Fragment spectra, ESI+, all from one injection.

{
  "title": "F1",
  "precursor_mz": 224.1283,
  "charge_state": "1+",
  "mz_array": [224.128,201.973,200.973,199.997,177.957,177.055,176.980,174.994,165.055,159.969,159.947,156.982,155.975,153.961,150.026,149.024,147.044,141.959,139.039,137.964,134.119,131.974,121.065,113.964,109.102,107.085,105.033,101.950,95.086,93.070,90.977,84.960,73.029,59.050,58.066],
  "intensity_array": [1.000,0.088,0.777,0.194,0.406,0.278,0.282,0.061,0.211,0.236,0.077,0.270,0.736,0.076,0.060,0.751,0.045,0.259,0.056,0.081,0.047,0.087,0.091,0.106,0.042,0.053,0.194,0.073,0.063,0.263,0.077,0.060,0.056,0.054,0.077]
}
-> Ion formula probably C12H18NO3+. Some main peaks are unassigned, so the spectrum may be mixed. Elutes at 1.2 min.

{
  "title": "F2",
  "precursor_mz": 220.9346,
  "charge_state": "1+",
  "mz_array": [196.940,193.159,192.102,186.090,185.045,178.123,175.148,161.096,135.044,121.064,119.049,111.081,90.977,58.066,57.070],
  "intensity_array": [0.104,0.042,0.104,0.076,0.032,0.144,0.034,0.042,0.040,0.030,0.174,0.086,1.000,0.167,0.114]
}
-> Not annotated. Elutes at 1.2 min.

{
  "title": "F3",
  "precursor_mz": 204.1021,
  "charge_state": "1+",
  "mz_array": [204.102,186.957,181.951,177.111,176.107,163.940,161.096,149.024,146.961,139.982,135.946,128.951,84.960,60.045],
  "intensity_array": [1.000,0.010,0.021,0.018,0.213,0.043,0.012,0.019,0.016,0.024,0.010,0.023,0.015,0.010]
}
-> Ion formula probably C12H14NO2+. Elutes at 1.3 min.
Peak assignments: 204.102 = C12H14NO2+ (precursor); 176.107 = C11H14NO+ (loss of CO); 161.096 = C11H13O+ (loss of HNCO); 60.045 = C2H6NO+

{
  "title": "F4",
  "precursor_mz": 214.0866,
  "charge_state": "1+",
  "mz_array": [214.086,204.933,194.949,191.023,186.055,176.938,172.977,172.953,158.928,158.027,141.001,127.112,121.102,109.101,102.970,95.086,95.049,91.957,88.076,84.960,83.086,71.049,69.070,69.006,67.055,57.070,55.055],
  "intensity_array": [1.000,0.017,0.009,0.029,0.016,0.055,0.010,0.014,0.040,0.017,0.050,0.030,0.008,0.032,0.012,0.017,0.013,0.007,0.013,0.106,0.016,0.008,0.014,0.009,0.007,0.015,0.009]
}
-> Mass differences fit C2H4 to 186.055. Fragments with one fitting formula: 121.102 C9H13+, 88.076 C4H10NO+, 67.055 C5H7+, 57.070 C4H9+, 55.055 C4H7+. Elutes at 1.3 min.

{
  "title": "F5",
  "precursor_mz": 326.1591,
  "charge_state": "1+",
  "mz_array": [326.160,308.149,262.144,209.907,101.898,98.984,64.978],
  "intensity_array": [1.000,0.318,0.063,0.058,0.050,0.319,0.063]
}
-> Ion formula probably C16H24NO6+. Elutes at 1.3 min.

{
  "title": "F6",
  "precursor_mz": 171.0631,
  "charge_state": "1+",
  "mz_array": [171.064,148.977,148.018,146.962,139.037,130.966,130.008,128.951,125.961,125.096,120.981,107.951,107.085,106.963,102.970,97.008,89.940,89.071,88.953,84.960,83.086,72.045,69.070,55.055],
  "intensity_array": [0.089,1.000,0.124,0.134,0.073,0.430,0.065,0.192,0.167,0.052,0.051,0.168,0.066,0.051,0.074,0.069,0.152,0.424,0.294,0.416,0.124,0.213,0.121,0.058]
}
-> Ion formula probably C8H11O4+. Some main peaks are unassigned, so the spectrum may be mixed. Elutes at 1.3 min.

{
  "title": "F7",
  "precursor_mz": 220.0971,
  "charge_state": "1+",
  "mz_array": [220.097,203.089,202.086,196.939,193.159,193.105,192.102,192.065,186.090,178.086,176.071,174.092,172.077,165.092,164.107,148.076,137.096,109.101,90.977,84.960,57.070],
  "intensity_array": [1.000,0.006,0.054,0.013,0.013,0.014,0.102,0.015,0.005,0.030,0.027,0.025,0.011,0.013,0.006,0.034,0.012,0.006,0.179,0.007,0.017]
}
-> Ion formula probably C12H14NO3+. Elutes at 1.3 min.
Peak assignments: 220.097 = C12H14NO3+ (precursor); 202.086 = C12H12NO2+ (loss of H2O); 192.102 = C11H14NO2+ (loss of CO); 192.065 = C10H10NO3+ (loss of C2H4); 178.086 = C10H12NO2+ (loss of C2H2O); 176.071 = C10H10NO2+ (loss of C2H4O); 174.092 = C11H12NO+ (loss of CH2O2); 172.077 = C11H10NO+ (loss of CH4O2); 165.092 = C10H13O2+ (loss of C2HNO); 148.076 = C9H10NO+ (loss of C3H4O2); 137.096 = C9H13O+ (loss of C3HNO2); 57.070 = C4H9+

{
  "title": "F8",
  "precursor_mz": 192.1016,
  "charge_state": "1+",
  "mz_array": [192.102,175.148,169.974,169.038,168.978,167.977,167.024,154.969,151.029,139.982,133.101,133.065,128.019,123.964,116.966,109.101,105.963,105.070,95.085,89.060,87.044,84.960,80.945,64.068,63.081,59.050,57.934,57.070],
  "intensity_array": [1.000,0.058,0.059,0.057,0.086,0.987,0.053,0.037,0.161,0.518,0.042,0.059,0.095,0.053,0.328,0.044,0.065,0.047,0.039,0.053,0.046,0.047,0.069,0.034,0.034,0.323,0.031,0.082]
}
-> Ion formula probably C11H14NO2+. Some main peaks are unassigned, so the spectrum may be mixed. Elutes at 1.3 min.

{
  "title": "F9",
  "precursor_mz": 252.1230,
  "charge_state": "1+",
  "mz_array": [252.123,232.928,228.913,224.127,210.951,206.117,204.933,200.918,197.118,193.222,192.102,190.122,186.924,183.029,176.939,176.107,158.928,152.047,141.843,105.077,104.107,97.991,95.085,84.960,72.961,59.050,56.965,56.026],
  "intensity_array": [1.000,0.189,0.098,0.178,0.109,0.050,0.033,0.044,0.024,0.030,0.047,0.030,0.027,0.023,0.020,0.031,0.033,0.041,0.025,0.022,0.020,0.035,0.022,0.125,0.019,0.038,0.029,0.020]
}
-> Ion formula probably C13H18NO4+. The call may need more than this one scan. Elutes at 1.3 min.

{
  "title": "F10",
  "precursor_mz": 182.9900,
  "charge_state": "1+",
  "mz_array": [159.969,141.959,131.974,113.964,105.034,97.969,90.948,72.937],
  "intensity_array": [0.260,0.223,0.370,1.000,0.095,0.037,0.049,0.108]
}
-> Likely inorganic or metal-containing ion. Elutes at 1.4 min.

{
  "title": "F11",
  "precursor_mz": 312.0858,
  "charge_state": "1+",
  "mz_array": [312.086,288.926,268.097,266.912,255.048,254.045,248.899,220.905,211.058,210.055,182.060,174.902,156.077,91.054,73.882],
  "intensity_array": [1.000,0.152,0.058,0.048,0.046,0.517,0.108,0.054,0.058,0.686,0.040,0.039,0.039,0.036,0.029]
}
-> Formula candidates: C17H14NO5+ (score 0.35, explains 60%). Elutes at 1.4 min.

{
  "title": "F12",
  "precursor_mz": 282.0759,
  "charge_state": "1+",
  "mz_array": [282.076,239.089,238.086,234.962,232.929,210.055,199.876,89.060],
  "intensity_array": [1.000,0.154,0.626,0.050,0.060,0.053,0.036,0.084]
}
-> Ion formula probably C16H12NO4+. Elutes at 1.4 min.
Peak assignments: 282.076 = C16H12NO4+ (precursor); 238.086 = C15H12NO2+ (loss of CO2); 210.055 = C13H8NO2+ (loss of C3H4O2)

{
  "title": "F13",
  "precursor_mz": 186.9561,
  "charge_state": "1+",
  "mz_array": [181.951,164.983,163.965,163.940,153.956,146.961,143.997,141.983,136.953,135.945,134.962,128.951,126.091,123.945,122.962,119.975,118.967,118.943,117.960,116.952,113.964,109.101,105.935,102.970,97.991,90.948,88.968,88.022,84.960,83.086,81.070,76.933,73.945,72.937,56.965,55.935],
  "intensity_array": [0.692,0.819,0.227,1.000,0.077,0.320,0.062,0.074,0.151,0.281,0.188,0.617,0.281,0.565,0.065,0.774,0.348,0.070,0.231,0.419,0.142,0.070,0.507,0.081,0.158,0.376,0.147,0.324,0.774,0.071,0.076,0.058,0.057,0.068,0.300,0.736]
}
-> Likely inorganic or metal-containing ion. Elutes at 1.5 min.

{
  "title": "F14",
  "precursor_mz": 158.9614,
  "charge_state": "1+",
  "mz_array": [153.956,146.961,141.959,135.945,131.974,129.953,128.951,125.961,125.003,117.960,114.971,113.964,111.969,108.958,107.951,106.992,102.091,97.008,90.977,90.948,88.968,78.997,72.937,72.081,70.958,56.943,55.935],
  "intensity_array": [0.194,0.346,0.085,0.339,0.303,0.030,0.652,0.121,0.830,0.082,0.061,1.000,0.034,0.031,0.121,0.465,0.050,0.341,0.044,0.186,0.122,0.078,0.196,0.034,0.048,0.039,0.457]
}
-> Likely inorganic or metal-containing ion. Elutes at 1.5 min.

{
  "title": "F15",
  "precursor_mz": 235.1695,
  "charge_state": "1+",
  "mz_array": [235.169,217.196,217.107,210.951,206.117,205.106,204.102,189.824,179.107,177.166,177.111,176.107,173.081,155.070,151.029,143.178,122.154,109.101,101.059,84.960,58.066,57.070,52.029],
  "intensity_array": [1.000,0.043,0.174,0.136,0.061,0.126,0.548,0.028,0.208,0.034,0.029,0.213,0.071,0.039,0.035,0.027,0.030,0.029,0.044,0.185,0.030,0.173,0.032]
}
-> Ion formula probably C15H23O2+. Elutes at 1.5 min.

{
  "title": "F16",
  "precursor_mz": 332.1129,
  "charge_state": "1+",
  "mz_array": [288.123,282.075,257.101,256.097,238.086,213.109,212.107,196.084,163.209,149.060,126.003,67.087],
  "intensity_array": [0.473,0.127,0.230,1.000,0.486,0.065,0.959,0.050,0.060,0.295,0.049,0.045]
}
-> Ion formula probably C17H18NO6+. Elutes at 1.5 min.
Peak assignments: 288.123 = C16H18NO4+ (loss of CO2); 282.075 = C16H12NO4+ (loss of CH6O2); 256.097 = C15H14NO3+ (loss of C2H4O3); 238.086 = C15H12NO2+ (loss of C2H6O4); 212.107 = C14H14NO+; 149.060 = C9H9O2+; 126.003 = CH4NO6+

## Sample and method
Acquired on: Q Exactive
Study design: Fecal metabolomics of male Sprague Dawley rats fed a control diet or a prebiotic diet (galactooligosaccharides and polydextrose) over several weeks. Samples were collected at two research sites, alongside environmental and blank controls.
This injection: material: sulfa drug standard mix (sulfamethazine, sulfamethizole, sulfachloropyridazine, amitriptyline, coumarin 314); run type: standard
Study: ONR RatStudy
